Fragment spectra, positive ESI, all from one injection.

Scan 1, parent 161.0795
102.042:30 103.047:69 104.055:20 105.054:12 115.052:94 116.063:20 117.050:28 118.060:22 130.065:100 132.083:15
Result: Best ion formula, uncertain: C10H10NO+. The selected precursor is its M+1 isotope peak. tR 190 s.

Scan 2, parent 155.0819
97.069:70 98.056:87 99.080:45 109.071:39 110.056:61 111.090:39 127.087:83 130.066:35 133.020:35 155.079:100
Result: Precursor loses CO to 127.087. tR 187 s.

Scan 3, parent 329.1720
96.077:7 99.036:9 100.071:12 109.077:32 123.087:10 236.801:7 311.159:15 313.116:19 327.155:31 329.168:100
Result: Precursor loses H2O to 311.159. tR 229 s.

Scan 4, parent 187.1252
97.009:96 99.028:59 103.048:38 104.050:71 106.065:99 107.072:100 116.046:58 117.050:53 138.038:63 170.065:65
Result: Not annotated. tR 285 s.

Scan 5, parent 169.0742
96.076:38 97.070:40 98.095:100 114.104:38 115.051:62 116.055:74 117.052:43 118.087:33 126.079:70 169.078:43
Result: Ion formula C9H10N2Na+; adduct and structure open. Another ion of the same compound would help confirm this. Some main peaks are unassigned, so the spectrum may be mixed. tR 326 s.

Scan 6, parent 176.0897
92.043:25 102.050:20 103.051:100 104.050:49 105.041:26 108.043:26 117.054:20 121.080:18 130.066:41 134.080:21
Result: Low-mass fragments fit 134.080 C5H12NO3+, 117.054 C5H9O3+. tR 223 s.

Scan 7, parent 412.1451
136.064:10 137.051:4 248.083:2 266.074:6 279.126:5 280.103:100[C11H14N5O4+] 281.098:18 282.069:4 316.980:2 412.147:88[C16H22N5O8+ precursor]
Result: C16H22N5O8+; most likely C16H21N5O8 as [M+H]+. No structure assigned. A better scan would help confirm this. tR 119 s.
Possible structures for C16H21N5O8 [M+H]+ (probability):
- 0.13 O=C(O)CCCC(Nc1ncnc2c1ncn2C1OC(CO)C(O)C1O)C(=O)O (in silico)
- 0.06 CC1(C(=O)[O-])Nc2c3ncn(C4OC(CO)C(O)C4O)c3nc[n+]2C(C)(O)C1O
- 0.81 not listed

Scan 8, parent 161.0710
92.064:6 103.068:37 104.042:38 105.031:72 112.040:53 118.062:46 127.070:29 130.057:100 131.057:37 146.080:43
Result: Not annotated. tR 322 s.

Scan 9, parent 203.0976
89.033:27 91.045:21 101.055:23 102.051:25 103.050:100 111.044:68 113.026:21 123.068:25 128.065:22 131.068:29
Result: Precursor loses C2H5NO2 to 128.065. tR 296 s.

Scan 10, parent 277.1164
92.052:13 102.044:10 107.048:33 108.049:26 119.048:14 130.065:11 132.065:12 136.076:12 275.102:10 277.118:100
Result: Ion formula C14H17N2O4+; adduct and structure open. A better scan would help confirm this. tR 260 s.

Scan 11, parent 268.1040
94.034:3 109.052:2 119.033:24 136.061:100[C5H6N5+ protonated adenine] 137.057:11[C3H9N2O4+]
Result: Likely Adenosine, Nc1ncnc2c1ncn2C1OC(CO)C(O)C1O (C10H13N5O4, [M+H]+). tR 121 s.
Possible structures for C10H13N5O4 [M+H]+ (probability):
- 0.78 Adenosine, Nc1ncnc2c1ncn2C1OC(CO)C(O)C1O
- 0.22 not listed

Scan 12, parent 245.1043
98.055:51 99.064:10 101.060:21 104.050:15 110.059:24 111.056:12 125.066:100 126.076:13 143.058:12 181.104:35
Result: Low-mass fragments fit 111.056 C5H7N2O+, 104.050 C7H6N+, 99.064 C3H7N4+. tR 131 s.

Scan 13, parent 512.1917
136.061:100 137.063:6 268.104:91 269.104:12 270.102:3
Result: Tentative formulas, best first: C27H30NO9+, score 0.44. tR 128 s.

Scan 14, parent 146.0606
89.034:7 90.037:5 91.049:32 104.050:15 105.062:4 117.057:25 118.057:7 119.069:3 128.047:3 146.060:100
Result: Ion formula C9H8NO+; adduct and structure open. tR 314 s.

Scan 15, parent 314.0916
97.025:49 98.027:3 119.033:13 136.061:100 137.055:9[C3H9N2O4+] 278.067:2 296.081:8[C11H14N5O3S+] 314.093:14[C11H16N5O4S+ precursor]
Result: Likely 5'-Deoxy-5'-(methylsulfinyl)adenosine, C[S+]([O-])CC1OC(n2cnc3c(N)ncnc32)C(O)C1O (C11H15N5O4S, [M+H]+). Class: 5'-deoxyribonucleosides. tR 122 s.
Possible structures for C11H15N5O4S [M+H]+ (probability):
- 0.71 5'-Deoxy-5'-(methylsulfinyl)adenosine, C[S+]([O-])CC1OC(n2cnc3c(N)ncnc32)C(O)C1O
- 0.29 not listed

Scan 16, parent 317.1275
115.054:15[C9H7+] 117.056:12 118.064:11[C8H8N+] 130.064:100[C9H8N+] 131.068:17 132.081:13[C9H10N+] 158.062:31 159.067:13 160.077:15 317.126:20[C20H17N2O2+ precursor]
Result: Best ion formula, uncertain: C20H17N2O2+. tR 255 s.

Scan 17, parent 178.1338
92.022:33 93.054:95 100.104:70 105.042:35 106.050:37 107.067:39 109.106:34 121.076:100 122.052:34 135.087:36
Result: No confident match or formula. tR 126 s.

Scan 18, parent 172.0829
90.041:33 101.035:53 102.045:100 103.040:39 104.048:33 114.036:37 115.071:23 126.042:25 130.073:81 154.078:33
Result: Precursor loses C2H2O to 130.073, C2H6O to 126.042. tR 247 s.

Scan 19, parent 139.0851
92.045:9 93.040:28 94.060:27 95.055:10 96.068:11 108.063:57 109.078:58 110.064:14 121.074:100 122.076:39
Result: Best ion formula, uncertain: C7H11N2O+. A better scan would help confirm this. tR 273 s.

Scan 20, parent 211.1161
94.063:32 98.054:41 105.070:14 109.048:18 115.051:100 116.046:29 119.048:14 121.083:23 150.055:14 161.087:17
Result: Low-mass fragments fit 109.048 C3H9O4+. tR 271 s.

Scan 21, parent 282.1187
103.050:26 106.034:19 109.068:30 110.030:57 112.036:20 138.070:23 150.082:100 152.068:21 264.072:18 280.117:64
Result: Best ion formula, uncertain: C11H16N5O4+. A better scan would help confirm this. Some main peaks are unassigned, so the spectrum may be mixed. tR 170 s.

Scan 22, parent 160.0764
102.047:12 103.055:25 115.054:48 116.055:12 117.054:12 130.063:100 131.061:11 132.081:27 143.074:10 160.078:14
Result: C10H10NO+; most likely C10H9NO as [M+H]+. No structure assigned. tR 193 s.

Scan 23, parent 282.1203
101.059:17[C5H9O2+] 110.053:12 119.038:69 128.062:16 129.062:16 136.059:100 137.058:18[C8H9O2+] 150.074:13 280.100:14 280.235:13
Result: C11H16N5O4+; most likely C11H15N5O4 as [M+H]+. No structure assigned. tR 197 s.
Possible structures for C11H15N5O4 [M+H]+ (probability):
- 0.13 2-(6-aminopurin-9-yl)-6-methyloxane-3,4,5-triol, CC1OC(n2cnc3c(N)ncnc32)C(O)C(O)C1O
- 0.05 3'-O-Methyladenosine, COC1C(CO)OC(n2cnc3c(N)ncnc32)C1O
- 0.04 CC1(CO)OC(n2cnc3c(N)ncnc32)C(O)C1O
- 0.04 CC1(O)C(CO)OC(n2cnc3c(N)ncnc32)C1O
- 0.74 not listed

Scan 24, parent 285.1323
93.037:14 95.066:13 103.051:23[C3H7N2O2+] 110.072:41[C5H8N3+] 111.095:15 113.962:14 120.079:20[C8H10N+] 130.066:84[C9H8N+] 158.058:49 285.132:100[C15H17N4O2+ precursor]
Result: Best ion formula, uncertain: C15H17N4O2+. Class: Carboxylic acids and derivatives. A better scan would help confirm this. tR 265 s.
Possible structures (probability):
- 0.24 Phe-his, NC(Cc1ccccc1)C(=O)NC(Cc1cnc[nH]1)C(=O)O as [M+H-H2O]+
- 0.23 CYCLO(-HIS-PHE), O=C1NC(Cc2cnc[nH]2)C(=O)NC1Cc1ccccc1 as [M+H]+
- 0.53 not listed

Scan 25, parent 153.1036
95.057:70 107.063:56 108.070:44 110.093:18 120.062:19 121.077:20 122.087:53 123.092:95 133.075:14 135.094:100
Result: Ion formula C8H13N2O+; adduct and structure open. A better scan would help confirm this. Some main peaks are unassigned, so the spectrum may be mixed. tR 314 s.

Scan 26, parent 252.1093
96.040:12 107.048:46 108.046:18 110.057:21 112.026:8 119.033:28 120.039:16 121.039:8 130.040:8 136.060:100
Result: Unknown. tR 132 s.

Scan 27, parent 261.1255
91.052:40[C7H7+] 96.074:7 103.053:11[C8H7+] 107.049:100[C7H7O+] 108.061:6 113.103:7 120.078:13 123.077:11[C3H11N2O3+] 130.060:11 136.073:9
Result: Likely cyclo(tyrosyl-prolyl), O=C1NC(Cc2ccc(O)cc2)C(=O)N2CCCC12 or a close isomer (C14H16N2O3, [M+H]+). tR 318 s.
Possible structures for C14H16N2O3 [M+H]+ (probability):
- 0.71 cyclo(tyrosyl-prolyl), O=C1NC(Cc2ccc(O)cc2)C(=O)N2CCCC12
- 0.04 O=C1NC2CCCN(C2=O)C1Cc1ccc(O)cc1
- 0.25 not listed

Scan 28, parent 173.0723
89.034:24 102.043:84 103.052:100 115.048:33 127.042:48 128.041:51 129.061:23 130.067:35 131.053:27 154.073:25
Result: Best ion formula, uncertain: C10H9N2O+. A better scan would help confirm this. Some main peaks are unassigned, so the spectrum may be mixed. tR 235 s.

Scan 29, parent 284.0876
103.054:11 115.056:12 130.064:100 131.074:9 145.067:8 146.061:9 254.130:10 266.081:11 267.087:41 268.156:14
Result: Tentative formulas, best first: C12H18N3OS2+, score 0.10. Low-mass fragments fit 103.054 C8H7+. tR 313 s.

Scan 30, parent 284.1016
103.051:14[C3H7N2O2+] 110.031:100 112.025:14 113.032:15 119.028:18 121.069:14 135.046:20 152.051:72 153.037:50 266.127:14
Result: Tentatively Guanosine, Nc1nc2c(ncn2C2OC(CO)C(O)C2O)c(=O)[nH]1 or a related isomer (C10H13N5O5, [M+H]+). tR 165 s.
Possible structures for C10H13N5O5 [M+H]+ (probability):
- 0.39 Guanosine, Nc1nc2c(ncn2C2OC(CO)C(O)C2O)c(=O)[nH]1
- 0.61 not listed

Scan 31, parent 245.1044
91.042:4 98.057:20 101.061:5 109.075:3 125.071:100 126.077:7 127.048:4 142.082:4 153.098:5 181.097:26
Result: Tentative formulas, best first: C11H18ClN2O2+, score 0.12. tR 202 s.

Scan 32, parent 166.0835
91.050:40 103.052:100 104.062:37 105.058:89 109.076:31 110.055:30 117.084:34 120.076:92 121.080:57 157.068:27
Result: Best ion formula, uncertain: C7H13NNaO2+. Another ion of the same compound would help confirm this. tR 232 s.

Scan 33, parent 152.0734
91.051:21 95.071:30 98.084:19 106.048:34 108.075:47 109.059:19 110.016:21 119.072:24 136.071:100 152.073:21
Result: No confident match or formula. tR 124 s.

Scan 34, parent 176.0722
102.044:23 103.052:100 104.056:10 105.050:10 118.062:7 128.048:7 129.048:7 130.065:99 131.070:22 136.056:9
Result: Tentative formulas, best first: C10H10NO2+, score 0.71. The first would be C10H9NO2 as [M+H]+. If C10H10NO2+: fragments: 130.065 C9H8N+, 128.048 C9H6N+, 103.052 C8H7+. Precursor loses CH2O2 to 130.065. tR 274 s.

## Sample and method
Species: Bacteria (unidentified marine isolate)
Mass spectrometer: micrOTOF-Q II
Preparation in this study: Cultures in A1 liquid medium extracted with ethyl acetate; reverse phase C18 LC-MS on micrOTOF-Q II, electrospray positive mode.
Medium: A1 liquid medium
Method: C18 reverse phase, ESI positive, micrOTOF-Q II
Extract: ethyl acetate
Insecticidal activity class: C
Material: bacterial culture extract
Data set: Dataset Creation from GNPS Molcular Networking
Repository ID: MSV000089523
